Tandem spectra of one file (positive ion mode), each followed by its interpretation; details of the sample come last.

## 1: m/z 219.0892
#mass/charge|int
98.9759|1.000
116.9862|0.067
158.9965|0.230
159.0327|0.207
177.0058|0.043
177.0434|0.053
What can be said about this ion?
Reads as metal adduct ion. (p = 0.71). RT 0.1 min.

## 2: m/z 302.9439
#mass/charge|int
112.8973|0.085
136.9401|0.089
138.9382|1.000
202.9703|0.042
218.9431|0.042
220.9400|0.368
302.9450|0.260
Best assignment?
Reads as inorganic or metal-containing ion. (p = 0.80). RT 0.4 min.

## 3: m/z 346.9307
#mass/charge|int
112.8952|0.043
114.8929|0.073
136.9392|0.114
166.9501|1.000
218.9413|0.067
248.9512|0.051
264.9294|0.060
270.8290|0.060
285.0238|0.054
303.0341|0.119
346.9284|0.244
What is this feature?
Reads as inorganic or metal-containing ion. (p = 0.80). RT 0.4 min.

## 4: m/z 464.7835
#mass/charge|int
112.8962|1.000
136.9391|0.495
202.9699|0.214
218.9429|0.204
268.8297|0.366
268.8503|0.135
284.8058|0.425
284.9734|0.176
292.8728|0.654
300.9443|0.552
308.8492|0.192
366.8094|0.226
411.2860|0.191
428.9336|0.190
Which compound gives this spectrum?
Reads as inorganic or metal-containing ion. (p = 0.80). RT 0.4 min.

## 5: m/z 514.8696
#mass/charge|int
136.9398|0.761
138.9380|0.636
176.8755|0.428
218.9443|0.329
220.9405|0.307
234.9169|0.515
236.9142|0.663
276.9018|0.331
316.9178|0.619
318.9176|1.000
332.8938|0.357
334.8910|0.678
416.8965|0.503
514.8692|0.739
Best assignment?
Reads as inorganic or metal-containing ion. (p = 0.80). RT 0.4 min.

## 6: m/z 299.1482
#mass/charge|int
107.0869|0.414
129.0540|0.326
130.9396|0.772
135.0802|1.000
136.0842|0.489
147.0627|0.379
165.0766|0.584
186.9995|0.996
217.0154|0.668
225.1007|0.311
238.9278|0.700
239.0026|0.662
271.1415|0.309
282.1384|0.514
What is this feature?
Small ions: 107.0869 C8H11+. RT 0.5 min.

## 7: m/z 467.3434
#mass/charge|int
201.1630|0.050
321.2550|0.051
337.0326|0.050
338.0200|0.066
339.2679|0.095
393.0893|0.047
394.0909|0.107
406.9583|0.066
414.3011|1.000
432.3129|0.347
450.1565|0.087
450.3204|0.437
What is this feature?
Ion formula probably C26H47N2O5+. The call may need more than this one scan. (p = 0.57). RT 0.5 min.
Assigned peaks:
  201.1630 C15H21+
  321.2550 C19H33N2O2+
  339.2679 C24H35O+
  414.3011 C26H40NO3+ (loss of 2 H2O + NH3)
  432.3129 C26H42NO4+ (loss of H2O + NH3)
  450.3204 C26H44NO5+ (loss of NH3)
Candidates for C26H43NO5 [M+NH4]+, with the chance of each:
  Glycohyodeoxycholic acid, CC(CCC(=O)NCC(=O)O)C1CCC2C3CC(O)C4CC(O)CCC4(C)C3CCC12C: 5%
  Glycoursodeoxycholic acid, CC(CCC(=O)NCC(=O)O)C1CCC2C3C(O)CC4CC(O)CCC4(C)C3CCC12C: 5%
  glycodeoxycholic acid, CC(CCC(=O)NCC(=O)O)C1CCC2C3CCC4CC(O)CCC4(C)C3CC(O)C12C: 4%
  none of these: 86%

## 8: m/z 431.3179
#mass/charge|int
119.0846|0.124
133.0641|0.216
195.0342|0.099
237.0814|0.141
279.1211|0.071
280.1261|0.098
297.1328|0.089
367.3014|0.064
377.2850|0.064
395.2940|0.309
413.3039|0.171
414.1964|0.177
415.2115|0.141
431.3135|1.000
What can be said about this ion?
[M+H]+ of C27H42O4, probably CC(CCCC(C)C1CCC2C3C(O)CC4=CC(=O)CCC4(C)C3CCC12C)C(=O)O. RT 0.8 min.

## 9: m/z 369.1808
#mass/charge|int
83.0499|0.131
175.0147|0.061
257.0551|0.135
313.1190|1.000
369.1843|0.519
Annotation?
Ion formula probably C21H25N2O4+. (p = 0.73). RT 0.8 min.
Assigned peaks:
  83.0499 C5H7O+
  257.0551 C13H9N2O4+
  313.1190 C17H17N2O4+ (loss of C4H8)
  369.1843 C21H25N2O4+ precursor

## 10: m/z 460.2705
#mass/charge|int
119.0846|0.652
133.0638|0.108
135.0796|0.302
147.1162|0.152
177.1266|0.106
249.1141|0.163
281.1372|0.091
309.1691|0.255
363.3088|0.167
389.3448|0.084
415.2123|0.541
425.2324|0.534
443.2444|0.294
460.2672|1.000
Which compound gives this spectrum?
C26H38NO6+; most likely C26H34O6 as [M+NH4]+. No structure assigned. (p = 0.79). RT 0.9 min.
Assigned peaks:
  135.0796 C9H11O+
  147.1162 C11H15+
  177.1266 C12H17O+
  249.1141 C14H17O4+
  281.1372 C15H21O5+
  309.1691 C17H25O5+
  415.2123 C24H31O6+ (loss of C2H7N)
  425.2324 C26H33O5+ (loss of H2O + NH3)
  443.2444 C26H35O6+ (loss of NH3)
  460.2672 C26H38NO6+ precursor

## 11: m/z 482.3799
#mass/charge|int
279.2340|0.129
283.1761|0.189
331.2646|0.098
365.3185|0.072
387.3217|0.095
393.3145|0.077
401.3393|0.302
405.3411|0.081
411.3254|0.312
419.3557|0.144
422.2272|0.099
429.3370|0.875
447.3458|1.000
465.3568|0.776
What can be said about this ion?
C28H52NO5+; most likely C28H48O5 as [M+NH4]+. No structure assigned. (p = 0.83). RT 0.9 min.
Assigned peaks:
  279.2340 C18H31O2+
  365.3185 C27H41+
  393.3145 C28H41O+ (loss of H11NO4)
  411.3254 C28H43O2+ (loss of H9NO3)
  419.3557 C27H47O3+ (loss of CH5NO2)
  429.3370 C28H45O3+ (loss of 2 H2O + NH3)
  447.3458 C28H47O4+ (loss of H2O + NH3)
  465.3568 C28H49O5+ (loss of NH3)

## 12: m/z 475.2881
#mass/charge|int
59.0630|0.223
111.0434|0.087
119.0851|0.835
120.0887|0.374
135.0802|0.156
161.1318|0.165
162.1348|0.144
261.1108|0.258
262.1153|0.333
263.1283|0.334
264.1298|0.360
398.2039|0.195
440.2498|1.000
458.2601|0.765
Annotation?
Unknown. RT 1.0 min.

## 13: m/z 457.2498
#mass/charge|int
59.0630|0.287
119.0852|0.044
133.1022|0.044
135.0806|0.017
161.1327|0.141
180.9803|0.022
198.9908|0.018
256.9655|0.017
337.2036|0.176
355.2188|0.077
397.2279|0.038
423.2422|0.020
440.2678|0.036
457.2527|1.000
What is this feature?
Small ions: 161.1327 C12H17+, 133.1022 C10H13+. RT 1.0 min.

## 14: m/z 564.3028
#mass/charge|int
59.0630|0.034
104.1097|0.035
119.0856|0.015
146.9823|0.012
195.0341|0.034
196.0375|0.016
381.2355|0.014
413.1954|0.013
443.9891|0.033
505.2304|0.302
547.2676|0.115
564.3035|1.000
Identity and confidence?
Likely the lipid LPC 20:5 (C28H48NO7P, [M+Na]+). Another ion of the same compound would help confirm this. (p = 0.71). RT 1.1 min.
Assigned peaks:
  119.0856 C9H11+
  146.9823 C2H5NaO4P+
  505.2304 C25H39NaO7P+ (loss of C3H9N)
  564.3035 C28H48NNaO7P+ precursor

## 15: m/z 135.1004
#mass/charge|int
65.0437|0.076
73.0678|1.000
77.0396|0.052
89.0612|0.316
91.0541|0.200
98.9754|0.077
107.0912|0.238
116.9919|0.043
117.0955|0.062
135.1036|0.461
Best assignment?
Ion formula probably C6H15O3+. The call may need more than this one scan. Some main peaks are unassigned, so the spectrum may be mixed. RT 1.1 min.

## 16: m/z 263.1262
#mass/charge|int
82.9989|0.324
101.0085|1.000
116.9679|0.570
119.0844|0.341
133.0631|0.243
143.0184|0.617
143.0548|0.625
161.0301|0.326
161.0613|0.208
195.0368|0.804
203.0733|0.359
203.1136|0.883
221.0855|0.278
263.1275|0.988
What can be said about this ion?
Ion formula probably C15H19O4+. A better scan would help confirm this. Some main peaks are unassigned, so the spectrum may be mixed. RT 1.2 min.

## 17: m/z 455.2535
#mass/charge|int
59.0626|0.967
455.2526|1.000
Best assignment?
The ion is C26H35N2O5+. Another ion of the same compound would help confirm this. RT 1.2 min.

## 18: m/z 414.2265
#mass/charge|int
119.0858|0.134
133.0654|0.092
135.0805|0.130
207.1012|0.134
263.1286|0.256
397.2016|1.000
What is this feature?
C24H32NO5+; most likely C24H28O5 as [M+NH4]+. No structure assigned. (p = 0.86). RT 1.2 min.
Assigned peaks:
  119.0858 C9H11+
  133.0654 C9H9O+
  135.0805 C9H11O+
  207.1012 C12H15O3+
  263.1286 C15H19O4+
  397.2016 C24H29O5+ (loss of NH3)

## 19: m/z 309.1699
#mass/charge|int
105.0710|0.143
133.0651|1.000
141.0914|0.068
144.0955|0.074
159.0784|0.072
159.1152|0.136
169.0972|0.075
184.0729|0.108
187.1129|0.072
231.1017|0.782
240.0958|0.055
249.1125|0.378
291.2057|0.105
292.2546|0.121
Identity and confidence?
C17H25O5+; most likely C17H24O5 as [M+H]+. No structure assigned. (p = 0.84). RT 1.3 min.
Assigned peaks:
  105.0710 C8H9+
  133.0651 C9H9O+
  141.0914 C8H13O2+
  184.0729 C9H12O4+•
  187.1129 C13H15O+
  231.1017 C14H15O3+ (loss of C3H10O2)
  249.1125 C14H17O4+ (loss of C3H8O)

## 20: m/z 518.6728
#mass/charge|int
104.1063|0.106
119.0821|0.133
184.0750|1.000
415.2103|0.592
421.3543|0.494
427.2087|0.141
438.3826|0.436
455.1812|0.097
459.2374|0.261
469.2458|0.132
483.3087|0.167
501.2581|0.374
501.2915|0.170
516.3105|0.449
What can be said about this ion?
Small ions: 104.1063 C5H14NO+. RT 1.3 min.

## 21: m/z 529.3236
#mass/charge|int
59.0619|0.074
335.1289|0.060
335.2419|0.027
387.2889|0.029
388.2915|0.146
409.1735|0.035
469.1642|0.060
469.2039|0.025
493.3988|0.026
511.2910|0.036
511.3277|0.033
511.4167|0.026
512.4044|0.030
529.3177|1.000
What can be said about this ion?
No confident match or formula. RT 1.4 min.

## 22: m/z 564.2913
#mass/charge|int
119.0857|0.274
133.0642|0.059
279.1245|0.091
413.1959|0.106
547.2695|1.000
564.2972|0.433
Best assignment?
Ion formula probably C33H42NO7+. (p = 0.57). RT 1.5 min.
Assigned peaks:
  119.0857 C9H11+
  133.0642 C9H9O+
  279.1245 C15H19O5+
  413.1959 C24H29O6+
  547.2695 C33H39O7+ (loss of NH3)
  564.2972 C33H42NO7+ precursor

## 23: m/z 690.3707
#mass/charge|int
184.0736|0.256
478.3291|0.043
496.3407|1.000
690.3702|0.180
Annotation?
Formula candidates: C30H62NO12P2+, score 0.21. RT 1.5 min.

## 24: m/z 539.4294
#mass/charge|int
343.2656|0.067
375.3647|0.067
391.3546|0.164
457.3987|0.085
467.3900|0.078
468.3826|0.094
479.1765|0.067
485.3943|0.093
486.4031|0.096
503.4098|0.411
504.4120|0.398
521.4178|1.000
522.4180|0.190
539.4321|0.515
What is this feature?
Ion formula probably C32H59O6+. A better scan would help confirm this. (p = 0.74). RT 1.5 min.
Assigned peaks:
  375.3647 C26H47O+
  467.3900 C32H51O2+ (loss of H8O4)
  503.4098 C32H55O4+ (loss of 2 H2O)
  521.4178 C32H57O5+ (loss of H2O)
  539.4321 C32H59O6+ precursor
Candidates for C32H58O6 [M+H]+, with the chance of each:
  13,20-dioxodotriacontanedioic acid, O=C(O)CCCCCCCCCCCC(=O)CCCCCCC(=O)CCCCCCCCCCCC(=O)O: 10%
  none of these: 90%

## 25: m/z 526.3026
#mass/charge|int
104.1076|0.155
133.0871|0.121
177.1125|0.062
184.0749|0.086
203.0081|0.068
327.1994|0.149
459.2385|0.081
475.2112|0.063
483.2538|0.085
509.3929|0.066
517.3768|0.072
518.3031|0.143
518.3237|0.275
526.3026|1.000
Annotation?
Small ions: 133.0871 C6H13O3+, 104.1076 C5H14NO+. Possible markers: 133.0871 (polyethylene glycol unit), 104.1076 (choline). RT 1.7 min.

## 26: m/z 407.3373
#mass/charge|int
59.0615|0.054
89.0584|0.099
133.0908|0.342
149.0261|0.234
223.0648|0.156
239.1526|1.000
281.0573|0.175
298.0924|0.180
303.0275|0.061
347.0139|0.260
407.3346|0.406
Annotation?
Ion formula probably C22H47O6+. Some main peaks are unassigned, so the spectrum may be mixed. RT 1.8 min.

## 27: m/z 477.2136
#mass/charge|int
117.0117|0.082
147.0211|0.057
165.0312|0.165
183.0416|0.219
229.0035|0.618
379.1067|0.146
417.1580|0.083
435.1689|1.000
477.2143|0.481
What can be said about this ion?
Ion formula probably C22H39O7P2+. (p = 0.74). RT 1.8 min.
Assigned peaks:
  147.0211 C5H8O3P+
  165.0312 C5H10O4P+
  229.0035 C5H11O6P2+
  379.1067 C15H25O7P2+ (loss of C7H14)
  417.1580 C19H31O6P2+ (loss of C3H8O)
  435.1689 C19H33O7P2+ (loss of C3H6)
  477.2143 C22H39O7P2+ precursor

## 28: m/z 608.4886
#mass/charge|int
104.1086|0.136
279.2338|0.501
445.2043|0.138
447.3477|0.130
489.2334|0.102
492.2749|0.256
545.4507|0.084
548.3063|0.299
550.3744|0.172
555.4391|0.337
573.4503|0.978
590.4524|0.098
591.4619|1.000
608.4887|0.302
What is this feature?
C36H66NO6+; most likely C36H62O6 as [M+NH4]+. No structure assigned. (p = 0.87). RT 1.9 min.
Assigned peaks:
  279.2338 C18H31O2+
  447.3477 C28H47O4+
  555.4391 C36H59O4+ (loss of 2 H2O + NH3)
  573.4503 C36H61O5+ (loss of H2O + NH3)
  591.4619 C36H63O6+ (loss of NH3)
  608.4887 C36H66NO6+ precursor

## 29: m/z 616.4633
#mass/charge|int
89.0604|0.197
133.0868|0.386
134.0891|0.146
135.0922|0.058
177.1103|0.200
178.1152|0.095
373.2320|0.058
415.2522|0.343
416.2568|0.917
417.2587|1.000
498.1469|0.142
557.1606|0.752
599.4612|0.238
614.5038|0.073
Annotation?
Ion formula probably C30H66NO11+. The call may need more than this one scan. RT 1.9 min.

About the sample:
Method: positive ion mode
Run type: pooled QC
Project: Metabolomics Workbench ST000667 - GNPS - Diabetic Microvascular Plasma/Tissue Comparison
Accession: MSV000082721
